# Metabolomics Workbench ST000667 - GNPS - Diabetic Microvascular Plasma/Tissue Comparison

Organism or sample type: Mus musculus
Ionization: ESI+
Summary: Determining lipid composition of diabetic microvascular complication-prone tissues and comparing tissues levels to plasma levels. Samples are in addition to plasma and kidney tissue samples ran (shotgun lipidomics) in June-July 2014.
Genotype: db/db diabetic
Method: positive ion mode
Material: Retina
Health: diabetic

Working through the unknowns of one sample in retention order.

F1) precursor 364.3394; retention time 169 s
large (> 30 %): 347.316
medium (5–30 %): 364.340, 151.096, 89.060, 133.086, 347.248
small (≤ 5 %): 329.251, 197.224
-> [M+NH4]+ of C20H42O4; a weak lead is 2-[2-(2-tetradecoxyethoxy)ethoxy]ethanol, CCCCCCCCCCCCCCOCCOCCOCCO or something close to it. Class: Organooxygen compounds.
Assigned peaks: 364.340 C20H46NO4+ (precursor); 347.316 C20H43O4+ (NH3 lost); 151.096 C6H15O4+
Candidates for C20H42O4 [M+NH4]+, with the chance of each: 2-[2-(2-tetradecoxyethoxy)ethoxy]ethanol, CCCCCCCCCCCCCCOCCOCCOCCO 67%; none of these 33%

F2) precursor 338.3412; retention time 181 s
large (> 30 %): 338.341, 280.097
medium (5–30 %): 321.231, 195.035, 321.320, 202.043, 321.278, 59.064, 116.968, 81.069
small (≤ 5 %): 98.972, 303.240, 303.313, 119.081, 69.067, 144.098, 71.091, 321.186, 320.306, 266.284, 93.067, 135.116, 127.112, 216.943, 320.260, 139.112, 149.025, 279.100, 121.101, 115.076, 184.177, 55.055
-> Ion formula probably C22H44NO+. The call may need more than this one scan.

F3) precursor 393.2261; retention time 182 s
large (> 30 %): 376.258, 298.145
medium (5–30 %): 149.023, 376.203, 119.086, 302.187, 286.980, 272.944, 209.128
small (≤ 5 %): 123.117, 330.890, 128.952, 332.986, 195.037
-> Ion formula probably C22H33O6+. The call may need more than this one scan.
